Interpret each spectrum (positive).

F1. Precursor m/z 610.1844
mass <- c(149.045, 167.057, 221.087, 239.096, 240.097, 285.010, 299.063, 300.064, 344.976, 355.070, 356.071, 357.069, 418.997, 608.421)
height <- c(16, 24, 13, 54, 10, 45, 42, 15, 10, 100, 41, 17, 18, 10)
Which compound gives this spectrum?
Likely siloxane background ion. Elutes at 8.0 min.

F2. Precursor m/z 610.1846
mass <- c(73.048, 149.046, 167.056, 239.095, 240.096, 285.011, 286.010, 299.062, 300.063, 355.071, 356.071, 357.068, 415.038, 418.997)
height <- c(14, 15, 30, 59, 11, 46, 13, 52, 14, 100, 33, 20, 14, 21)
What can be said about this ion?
Likely siloxane background ion. Elutes at 8.0 min.

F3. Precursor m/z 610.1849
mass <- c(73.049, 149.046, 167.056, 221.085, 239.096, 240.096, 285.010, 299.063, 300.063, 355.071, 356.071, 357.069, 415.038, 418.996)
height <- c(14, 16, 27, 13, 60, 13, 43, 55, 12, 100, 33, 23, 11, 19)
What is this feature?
Likely siloxane background ion. Elutes at 8.0 min.

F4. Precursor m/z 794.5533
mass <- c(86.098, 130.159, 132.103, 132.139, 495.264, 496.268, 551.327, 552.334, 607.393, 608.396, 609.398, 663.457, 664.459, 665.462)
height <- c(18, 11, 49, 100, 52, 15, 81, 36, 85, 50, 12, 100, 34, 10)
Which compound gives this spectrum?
Fragments with one fitting formula: 132.139 C7H18NO+, 86.098 C5H12N+. Possible markers: 86.098 (leucine or isoleucine immonium). Formula: undetermined. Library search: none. Elutes at 8.1 min.

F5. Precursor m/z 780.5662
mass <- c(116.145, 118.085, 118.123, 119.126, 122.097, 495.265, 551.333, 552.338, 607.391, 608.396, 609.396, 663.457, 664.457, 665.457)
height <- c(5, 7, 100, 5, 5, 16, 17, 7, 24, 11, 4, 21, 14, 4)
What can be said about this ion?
Fragments with one fitting formula: 122.097 C8H12N+, 118.123 C6H16NO+. Formula: undetermined. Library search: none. Elutes at 8.1 min.

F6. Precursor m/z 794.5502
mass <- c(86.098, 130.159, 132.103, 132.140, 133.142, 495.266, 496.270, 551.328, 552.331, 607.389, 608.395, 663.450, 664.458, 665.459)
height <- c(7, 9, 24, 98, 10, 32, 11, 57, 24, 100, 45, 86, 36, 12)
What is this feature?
Fragments with one fitting formula: 132.140 C7H18NO+, 130.159 C8H20N+, 86.098 C5H12N+. Formula: undetermined. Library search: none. Elutes at 8.1 min.

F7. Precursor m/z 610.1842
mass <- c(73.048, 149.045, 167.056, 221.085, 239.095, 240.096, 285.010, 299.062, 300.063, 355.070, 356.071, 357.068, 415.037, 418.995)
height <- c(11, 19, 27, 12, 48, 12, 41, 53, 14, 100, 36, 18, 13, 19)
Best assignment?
Likely siloxane background ion. Elutes at 8.1 min.

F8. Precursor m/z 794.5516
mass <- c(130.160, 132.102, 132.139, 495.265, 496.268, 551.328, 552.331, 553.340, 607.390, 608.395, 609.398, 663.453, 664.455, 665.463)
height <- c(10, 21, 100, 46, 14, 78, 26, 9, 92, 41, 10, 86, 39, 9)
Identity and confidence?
Fragments with one fitting formula: 132.139 C7H18NO+, 130.160 C8H20N+. Formula: undetermined. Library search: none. Elutes at 8.1 min.

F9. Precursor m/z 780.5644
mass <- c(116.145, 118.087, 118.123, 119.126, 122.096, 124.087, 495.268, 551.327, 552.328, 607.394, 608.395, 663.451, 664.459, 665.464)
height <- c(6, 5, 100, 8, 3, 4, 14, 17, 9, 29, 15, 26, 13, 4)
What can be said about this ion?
Fragments with one fitting formula: 118.123 C6H16NO+, 116.145 C7H18N+. Formula: undetermined. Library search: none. Elutes at 8.1 min.

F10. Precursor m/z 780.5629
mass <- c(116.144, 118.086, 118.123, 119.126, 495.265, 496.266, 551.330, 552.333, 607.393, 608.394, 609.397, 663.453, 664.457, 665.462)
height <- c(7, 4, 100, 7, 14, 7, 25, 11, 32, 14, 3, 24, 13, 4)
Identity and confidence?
Fragments with one fitting formula: 118.123 C6H16NO+, 116.144 C7H18N+. Formula: undetermined. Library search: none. Elutes at 8.1 min.

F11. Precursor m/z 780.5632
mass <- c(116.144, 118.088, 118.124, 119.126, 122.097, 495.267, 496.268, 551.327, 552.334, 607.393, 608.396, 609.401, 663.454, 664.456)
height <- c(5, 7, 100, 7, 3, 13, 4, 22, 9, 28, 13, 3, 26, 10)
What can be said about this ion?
Fragments with one fitting formula: 118.124 C6H16NO+, 118.088 C5H12NO2+, 116.144 C7H18N+. Formula: undetermined. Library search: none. Elutes at 8.2 min.

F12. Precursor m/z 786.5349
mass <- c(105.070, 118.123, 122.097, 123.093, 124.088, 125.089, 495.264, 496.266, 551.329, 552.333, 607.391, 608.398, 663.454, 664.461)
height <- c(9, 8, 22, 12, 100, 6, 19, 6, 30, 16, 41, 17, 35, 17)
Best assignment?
Fragments with one fitting formula: 123.093 C7H11N2+, 122.097 C8H12N+, 118.123 C6H16NO+, 105.070 C8H9+. Formula: undetermined. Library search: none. Elutes at 8.3 min.

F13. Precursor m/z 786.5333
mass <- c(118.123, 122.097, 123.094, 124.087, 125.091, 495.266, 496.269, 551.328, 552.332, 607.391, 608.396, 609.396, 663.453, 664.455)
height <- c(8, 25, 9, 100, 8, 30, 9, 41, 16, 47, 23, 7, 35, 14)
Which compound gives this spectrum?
Fragments with one fitting formula: 122.097 C8H12N+, 118.123 C6H16NO+. Formula: undetermined. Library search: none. Elutes at 8.3 min.

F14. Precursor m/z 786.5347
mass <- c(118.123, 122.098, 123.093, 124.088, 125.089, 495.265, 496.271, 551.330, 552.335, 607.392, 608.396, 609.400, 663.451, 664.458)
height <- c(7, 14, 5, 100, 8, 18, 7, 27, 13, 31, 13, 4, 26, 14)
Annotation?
Fragments with one fitting formula: 123.093 C7H11N2+, 122.098 C8H12N+, 118.123 C6H16NO+. Formula: undetermined. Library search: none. Elutes at 8.3 min.

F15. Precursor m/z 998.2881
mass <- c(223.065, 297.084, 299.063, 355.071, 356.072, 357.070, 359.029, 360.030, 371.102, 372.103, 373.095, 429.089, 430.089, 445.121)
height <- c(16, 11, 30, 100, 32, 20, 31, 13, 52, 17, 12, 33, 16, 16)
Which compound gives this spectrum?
Likely siloxane background ion. Elutes at 8.4 min.

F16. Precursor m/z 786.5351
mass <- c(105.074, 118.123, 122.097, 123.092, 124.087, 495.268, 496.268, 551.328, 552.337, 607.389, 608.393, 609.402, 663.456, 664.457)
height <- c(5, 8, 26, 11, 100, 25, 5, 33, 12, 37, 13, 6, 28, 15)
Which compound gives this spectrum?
Fragments with one fitting formula: 123.092 C7H11N2+, 122.097 C8H12N+, 118.123 C6H16NO+. Formula: undetermined. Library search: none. Elutes at 8.4 min.

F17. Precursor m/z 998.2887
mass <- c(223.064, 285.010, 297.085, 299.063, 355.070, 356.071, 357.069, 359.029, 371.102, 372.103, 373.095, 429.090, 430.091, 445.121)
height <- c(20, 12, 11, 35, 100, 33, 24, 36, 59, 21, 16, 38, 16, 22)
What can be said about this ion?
Likely siloxane background ion. Elutes at 8.4 min.

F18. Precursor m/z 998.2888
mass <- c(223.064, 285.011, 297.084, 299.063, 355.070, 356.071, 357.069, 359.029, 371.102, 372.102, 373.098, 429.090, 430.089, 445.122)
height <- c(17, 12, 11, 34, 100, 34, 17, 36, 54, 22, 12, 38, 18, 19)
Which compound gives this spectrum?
Likely siloxane background ion. Elutes at 8.5 min.

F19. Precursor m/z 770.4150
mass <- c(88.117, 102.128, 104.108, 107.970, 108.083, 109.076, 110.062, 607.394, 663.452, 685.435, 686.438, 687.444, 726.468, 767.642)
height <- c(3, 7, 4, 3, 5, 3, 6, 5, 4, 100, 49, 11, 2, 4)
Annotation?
Fragments with one fitting formula: 110.062 C6H8NO+, 102.128 C6H16N+. Formula: undetermined. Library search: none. Elutes at 8.5 min.

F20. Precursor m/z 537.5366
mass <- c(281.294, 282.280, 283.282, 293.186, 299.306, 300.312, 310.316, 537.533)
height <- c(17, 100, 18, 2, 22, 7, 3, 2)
label <- c(NA, "C18H36NO+", NA, NA, "C18H39N2O+", NA, NA, "C34H69N2O2+ precursor")
Identity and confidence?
[M+H]+ of C34H68N2O2; a weak lead is N-[2-(hexadecanoylamino)ethyl]hexadecanamide, CCCCCCCCCCCCCCCC(=O)NCCNC(=O)CCCCCCCCCCCCCCC or something close to it. A better scan would help confirm this. Elutes at 8.6 min.
Chance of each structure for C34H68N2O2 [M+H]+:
  N-[2-(hexadecanoylamino)ethyl]hexadecanamide, CCCCCCCCCCCCCCCC(=O)NCCNC(=O)CCCCCCCCCCCCCCC: 0.54
  other: 0.46

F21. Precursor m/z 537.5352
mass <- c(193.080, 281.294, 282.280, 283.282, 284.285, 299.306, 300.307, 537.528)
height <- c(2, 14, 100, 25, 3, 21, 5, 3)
label <- c(NA, NA, "C18H36NO+", NA, NA, "C18H39N2O+", NA, NA)
Which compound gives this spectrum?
Ion formula probably C34H69N2O2+. A better scan would help confirm this. Elutes at 8.6 min.
Chance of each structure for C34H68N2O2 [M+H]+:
  N-[2-(hexadecanoylamino)ethyl]hexadecanamide, CCCCCCCCCCCCCCCC(=O)NCCNC(=O)CCCCCCCCCCCCCCC: 0.31
  other: 0.69

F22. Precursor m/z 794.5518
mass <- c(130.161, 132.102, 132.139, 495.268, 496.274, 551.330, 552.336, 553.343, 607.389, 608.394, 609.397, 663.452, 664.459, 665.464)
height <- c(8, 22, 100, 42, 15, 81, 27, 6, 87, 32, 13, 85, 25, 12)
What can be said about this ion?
Fragments with one fitting formula: 132.139 C7H18NO+, 130.161 C8H20N+. Formula: undetermined. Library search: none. Elutes at 8.7 min.

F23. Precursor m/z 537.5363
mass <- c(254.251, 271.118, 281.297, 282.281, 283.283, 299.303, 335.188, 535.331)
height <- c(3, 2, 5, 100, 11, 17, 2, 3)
label <- c(NA, NA, "C18H37N2+", "C18H36NO+", NA, NA, NA, NA)
Annotation?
[M+H]+ of C34H68N2O2; a weak lead is N-[2-(hexadecanoylamino)ethyl]hexadecanamide, CCCCCCCCCCCCCCCC(=O)NCCNC(=O)CCCCCCCCCCCCCCC or something close to it. Class: Fatty Acyls. Elutes at 8.7 min.
Chance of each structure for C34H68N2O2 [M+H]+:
  N-[2-(hexadecanoylamino)ethyl]hexadecanamide, CCCCCCCCCCCCCCCC(=O)NCCNC(=O)CCCCCCCCCCCCCCC: 0.67
  other: 0.33

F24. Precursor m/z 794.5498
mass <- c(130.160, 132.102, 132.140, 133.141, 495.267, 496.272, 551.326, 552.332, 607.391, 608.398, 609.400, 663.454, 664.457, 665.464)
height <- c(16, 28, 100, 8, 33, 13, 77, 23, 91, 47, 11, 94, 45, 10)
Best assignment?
Fragments with one fitting formula: 132.140 C7H18NO+, 130.160 C8H20N+. Formula: undetermined. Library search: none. Elutes at 8.7 min.

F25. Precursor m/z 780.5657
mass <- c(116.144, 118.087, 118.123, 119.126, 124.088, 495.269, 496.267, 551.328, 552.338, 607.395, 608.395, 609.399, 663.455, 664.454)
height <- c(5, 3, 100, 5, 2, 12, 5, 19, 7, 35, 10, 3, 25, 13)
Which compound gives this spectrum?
Fragments with one fitting formula: 118.123 C6H16NO+, 116.144 C7H18N+. Formula: undetermined. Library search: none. Elutes at 8.7 min.

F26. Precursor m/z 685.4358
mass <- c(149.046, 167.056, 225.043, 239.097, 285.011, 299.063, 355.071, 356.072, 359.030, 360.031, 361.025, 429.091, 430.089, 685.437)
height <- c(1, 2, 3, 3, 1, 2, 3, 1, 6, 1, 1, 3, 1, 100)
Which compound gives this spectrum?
Likely siloxane background ion. Elutes at 8.8 min.

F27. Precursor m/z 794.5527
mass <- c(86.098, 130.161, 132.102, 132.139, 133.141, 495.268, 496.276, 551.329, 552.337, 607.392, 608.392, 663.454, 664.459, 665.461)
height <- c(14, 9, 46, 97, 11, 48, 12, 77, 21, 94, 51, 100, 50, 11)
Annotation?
Fragments with one fitting formula: 132.139 C7H18NO+, 86.098 C5H12N+. Formula: undetermined. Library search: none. Elutes at 8.8 min.

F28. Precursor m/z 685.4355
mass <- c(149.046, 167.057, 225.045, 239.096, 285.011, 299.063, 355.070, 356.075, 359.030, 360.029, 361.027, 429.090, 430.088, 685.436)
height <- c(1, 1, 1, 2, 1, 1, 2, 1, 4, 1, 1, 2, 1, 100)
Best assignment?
Likely siloxane background ion. Elutes at 8.8 min.

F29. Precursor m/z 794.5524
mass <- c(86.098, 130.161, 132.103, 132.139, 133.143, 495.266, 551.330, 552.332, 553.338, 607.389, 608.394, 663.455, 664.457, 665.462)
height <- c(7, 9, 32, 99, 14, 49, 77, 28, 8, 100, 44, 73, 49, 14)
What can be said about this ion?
Fragments with one fitting formula: 132.139 C7H18NO+, 132.103 C6H14NO2+, 86.098 C5H12N+. Formula: undetermined. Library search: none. Elutes at 8.8 min.

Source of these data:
Acquired on: impact HD
Run type: standard
Dataset: Mixture of 33 substrates commonly found in diet - Stability test
Repository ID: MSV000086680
